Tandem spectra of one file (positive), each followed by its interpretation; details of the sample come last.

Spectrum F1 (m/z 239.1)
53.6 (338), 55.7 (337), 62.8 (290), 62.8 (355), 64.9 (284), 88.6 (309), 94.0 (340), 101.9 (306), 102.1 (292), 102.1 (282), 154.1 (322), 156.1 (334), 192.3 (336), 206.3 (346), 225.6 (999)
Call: The ion is C10H23O6+. This scan alone may not settle the call. The spectrum may be mixed. Elutes at 1071 s. Energy setting: 30.

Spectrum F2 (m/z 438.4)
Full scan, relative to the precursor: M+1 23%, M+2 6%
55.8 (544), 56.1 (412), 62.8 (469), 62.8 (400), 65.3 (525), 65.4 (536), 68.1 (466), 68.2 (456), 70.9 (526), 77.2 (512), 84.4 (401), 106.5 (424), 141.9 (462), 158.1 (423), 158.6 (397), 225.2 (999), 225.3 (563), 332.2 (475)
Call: The ion is C23H52NO6+. This scan alone may not settle the call. Elutes at 1069 s. Energy setting: 30.

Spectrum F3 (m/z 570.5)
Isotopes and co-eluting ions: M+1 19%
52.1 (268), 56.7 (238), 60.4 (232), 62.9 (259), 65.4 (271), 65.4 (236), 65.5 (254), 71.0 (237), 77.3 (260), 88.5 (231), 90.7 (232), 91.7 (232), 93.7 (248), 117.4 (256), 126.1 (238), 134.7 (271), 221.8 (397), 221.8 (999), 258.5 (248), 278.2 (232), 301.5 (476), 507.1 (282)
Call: The ion is C29H64NO9+. This scan alone may not settle the call. Elutes at 1072 s. Energy setting: 30.

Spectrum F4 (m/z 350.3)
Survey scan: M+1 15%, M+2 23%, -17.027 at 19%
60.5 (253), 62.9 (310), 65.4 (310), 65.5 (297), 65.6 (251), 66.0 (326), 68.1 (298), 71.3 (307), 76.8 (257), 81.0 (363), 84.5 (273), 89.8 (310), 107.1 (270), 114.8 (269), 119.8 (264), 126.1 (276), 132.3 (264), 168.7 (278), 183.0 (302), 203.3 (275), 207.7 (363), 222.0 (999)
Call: The ion is C19H44NO4+. This scan alone may not settle the call. Elutes at 1071 s. Energy setting: 30.

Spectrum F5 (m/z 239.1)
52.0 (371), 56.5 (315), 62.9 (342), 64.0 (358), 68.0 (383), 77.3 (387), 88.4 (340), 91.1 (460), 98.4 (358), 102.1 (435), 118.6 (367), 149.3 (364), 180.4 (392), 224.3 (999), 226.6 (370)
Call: The ion is C10H23O6+. This scan alone may not settle the call. The spectrum may be mixed. Elutes at 1077 s. Energy setting: 30.

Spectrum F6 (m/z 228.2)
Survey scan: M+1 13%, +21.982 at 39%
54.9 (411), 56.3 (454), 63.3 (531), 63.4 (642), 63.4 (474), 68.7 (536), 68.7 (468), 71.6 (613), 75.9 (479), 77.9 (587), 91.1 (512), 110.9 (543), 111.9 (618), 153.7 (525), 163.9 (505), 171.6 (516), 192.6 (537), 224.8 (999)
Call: The ion is C13H26NO2+. This scan alone may not settle the call. Elutes at 1070 s. Energy setting: 30.

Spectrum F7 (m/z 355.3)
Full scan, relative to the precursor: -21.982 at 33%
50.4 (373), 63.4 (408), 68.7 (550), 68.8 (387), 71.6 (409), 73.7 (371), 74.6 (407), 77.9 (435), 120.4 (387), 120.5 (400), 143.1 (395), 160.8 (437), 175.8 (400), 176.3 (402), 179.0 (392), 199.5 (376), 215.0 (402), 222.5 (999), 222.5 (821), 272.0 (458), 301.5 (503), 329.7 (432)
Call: Tentative composition C19H40NaO4+. Another ion of the same compound would help confirm this. Elutes at 1069 s. Energy setting: 30.

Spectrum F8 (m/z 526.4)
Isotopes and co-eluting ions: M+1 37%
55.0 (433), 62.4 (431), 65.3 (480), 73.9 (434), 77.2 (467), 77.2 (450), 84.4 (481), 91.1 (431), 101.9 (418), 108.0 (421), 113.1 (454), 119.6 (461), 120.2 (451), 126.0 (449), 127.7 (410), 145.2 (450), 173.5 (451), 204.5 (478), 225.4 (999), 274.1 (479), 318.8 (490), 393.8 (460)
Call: The ion is C27H60NO8+. This scan alone may not settle the call. Elutes at 1067 s. Energy setting: 30.

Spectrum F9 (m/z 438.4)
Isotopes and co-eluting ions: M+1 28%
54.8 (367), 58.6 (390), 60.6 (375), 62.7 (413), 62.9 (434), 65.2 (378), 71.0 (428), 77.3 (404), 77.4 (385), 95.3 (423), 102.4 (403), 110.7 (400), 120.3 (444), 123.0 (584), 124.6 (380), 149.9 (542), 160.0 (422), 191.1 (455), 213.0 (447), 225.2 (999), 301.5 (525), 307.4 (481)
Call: The ion is C23H52NO6+. This scan alone may not settle the call. Elutes at 1075 s. Energy setting: 30.

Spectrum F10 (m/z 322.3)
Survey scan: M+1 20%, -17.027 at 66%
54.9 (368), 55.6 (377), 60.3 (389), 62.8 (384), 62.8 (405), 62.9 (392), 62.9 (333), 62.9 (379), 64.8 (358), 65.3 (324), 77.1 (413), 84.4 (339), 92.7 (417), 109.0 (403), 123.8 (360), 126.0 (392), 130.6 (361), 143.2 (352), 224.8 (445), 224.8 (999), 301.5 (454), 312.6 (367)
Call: The ion is C17H40NO4+. This scan alone may not settle the call. Elutes at 1075 s. Energy setting: 30.

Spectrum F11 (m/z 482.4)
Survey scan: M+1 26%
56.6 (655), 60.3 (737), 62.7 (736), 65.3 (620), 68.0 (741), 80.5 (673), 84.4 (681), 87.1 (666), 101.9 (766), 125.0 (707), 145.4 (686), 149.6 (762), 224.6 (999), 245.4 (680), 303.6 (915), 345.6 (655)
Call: The ion is C25H56NO7+. This scan alone may not settle the call. Elutes at 1070 s. Energy setting: 30.

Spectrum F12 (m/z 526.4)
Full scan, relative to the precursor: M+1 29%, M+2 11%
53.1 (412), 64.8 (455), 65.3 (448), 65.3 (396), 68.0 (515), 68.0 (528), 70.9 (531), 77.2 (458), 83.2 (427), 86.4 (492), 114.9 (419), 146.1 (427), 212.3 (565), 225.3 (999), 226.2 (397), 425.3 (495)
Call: The ion is C27H60NO8+. This scan alone may not settle the call. Elutes at 1073 s. Energy setting: 30.

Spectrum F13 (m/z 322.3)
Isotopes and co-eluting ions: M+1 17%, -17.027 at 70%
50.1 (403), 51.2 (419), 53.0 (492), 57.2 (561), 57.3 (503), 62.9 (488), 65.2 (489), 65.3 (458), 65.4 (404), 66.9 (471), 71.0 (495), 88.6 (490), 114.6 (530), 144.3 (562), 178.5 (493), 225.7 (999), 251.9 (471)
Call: The ion is C17H40NO4+. This scan alone may not settle the call. Elutes at 1070 s. Energy setting: 30.

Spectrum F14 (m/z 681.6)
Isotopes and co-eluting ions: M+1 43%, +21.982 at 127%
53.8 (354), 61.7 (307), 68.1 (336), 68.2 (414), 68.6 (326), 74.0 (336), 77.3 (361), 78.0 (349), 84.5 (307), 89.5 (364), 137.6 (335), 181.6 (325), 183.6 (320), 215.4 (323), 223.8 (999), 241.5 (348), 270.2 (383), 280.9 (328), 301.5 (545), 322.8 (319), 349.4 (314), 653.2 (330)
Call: The ion is C42H85N2O4+. This scan alone may not settle the call. Elutes at 1073 s. Energy setting: 30.

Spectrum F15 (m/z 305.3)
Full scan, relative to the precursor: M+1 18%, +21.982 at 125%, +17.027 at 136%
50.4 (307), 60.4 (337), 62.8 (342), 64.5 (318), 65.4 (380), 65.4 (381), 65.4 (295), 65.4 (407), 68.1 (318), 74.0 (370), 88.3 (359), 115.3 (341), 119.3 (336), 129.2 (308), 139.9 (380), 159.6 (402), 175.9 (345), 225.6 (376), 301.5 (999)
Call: Tentative composition C17H37O4+. Another ion of the same compound would help confirm this. Elutes at 1068 s. Energy setting: 30.

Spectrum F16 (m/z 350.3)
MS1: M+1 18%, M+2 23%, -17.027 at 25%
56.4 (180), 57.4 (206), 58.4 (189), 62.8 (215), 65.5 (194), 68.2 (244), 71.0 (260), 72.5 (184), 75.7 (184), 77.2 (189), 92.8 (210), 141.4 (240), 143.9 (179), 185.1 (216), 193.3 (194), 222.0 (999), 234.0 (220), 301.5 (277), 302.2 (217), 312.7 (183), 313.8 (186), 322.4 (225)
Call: The ion is C19H44NO4+. This scan alone may not settle the call. Elutes at 1076 s. Energy setting: 30.

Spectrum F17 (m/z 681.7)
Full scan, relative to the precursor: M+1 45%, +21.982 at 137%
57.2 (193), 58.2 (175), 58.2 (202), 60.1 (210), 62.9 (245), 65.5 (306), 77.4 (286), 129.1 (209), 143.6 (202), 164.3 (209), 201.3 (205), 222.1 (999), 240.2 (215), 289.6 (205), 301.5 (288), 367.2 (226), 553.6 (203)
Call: The ion is C42H85N2O4+. This scan alone may not settle the call. Elutes at 1068 s. Energy setting: 30.

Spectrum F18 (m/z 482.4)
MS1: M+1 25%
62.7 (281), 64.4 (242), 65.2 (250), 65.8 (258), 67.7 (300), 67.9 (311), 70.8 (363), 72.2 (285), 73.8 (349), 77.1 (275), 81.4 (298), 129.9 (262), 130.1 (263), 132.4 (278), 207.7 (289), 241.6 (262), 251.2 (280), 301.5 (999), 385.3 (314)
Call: The ion is C25H56NO7+. This scan alone may not settle the call. Elutes at 1076 s. Energy setting: 30.

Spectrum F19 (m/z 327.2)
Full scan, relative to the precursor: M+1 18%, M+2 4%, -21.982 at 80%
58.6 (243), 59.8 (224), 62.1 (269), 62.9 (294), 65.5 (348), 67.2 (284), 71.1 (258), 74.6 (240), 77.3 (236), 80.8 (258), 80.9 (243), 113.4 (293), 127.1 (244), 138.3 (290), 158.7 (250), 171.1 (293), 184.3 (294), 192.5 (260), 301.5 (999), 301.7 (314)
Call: Tentative composition C17H36NaO4+. Another ion of the same compound would help confirm this. Elutes at 1067 s. Energy setting: 30.

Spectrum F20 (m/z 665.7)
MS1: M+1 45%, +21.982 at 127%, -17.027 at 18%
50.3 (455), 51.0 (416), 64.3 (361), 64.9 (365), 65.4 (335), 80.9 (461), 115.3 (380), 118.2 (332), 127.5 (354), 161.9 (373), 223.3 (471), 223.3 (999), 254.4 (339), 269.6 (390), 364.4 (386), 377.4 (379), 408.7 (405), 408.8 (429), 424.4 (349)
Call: Tentative composition C42H85N2O3+. This scan alone may not settle the call. Elutes at 1074 s. Energy setting: 30.

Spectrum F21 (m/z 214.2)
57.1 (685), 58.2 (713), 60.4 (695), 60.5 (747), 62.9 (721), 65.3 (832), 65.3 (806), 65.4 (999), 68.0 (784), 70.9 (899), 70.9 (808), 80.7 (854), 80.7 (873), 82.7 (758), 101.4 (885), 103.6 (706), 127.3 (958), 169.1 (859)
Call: Tentative composition C13H28NO+. This spectrum alone may not be enough to confirm it. The spectrum may be mixed. Elutes at 1075 s. Energy setting: 30.

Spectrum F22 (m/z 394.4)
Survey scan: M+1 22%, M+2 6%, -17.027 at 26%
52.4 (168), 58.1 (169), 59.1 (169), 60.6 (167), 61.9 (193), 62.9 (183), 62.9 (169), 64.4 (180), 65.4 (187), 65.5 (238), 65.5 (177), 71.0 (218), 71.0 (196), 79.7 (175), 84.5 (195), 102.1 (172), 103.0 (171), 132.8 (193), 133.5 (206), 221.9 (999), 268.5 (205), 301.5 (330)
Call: The ion is C21H48NO5+. This scan alone may not settle the call. Elutes at 1073 s. Energy setting: 30.

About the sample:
Acquired on: Thermo Q Exactive HF-X Orbitrap
Preparation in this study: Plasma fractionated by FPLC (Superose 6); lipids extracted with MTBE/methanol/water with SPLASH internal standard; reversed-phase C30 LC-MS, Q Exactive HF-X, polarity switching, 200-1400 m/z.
Run type: pooled QC
Method: reversed phase C30, polarity switching
This injection: sec fraction: QC Pool; chromatography: Reversed phase; Thermo Accucore C30 (150 x 2.1 mm, 2.6 µm); material: Blood (plasma)
Data set: Lipidomics characterization from plasma VLDL fractions isolated from human PNPLA3 wild type and human PNPLA3(I148M) knock in mice.
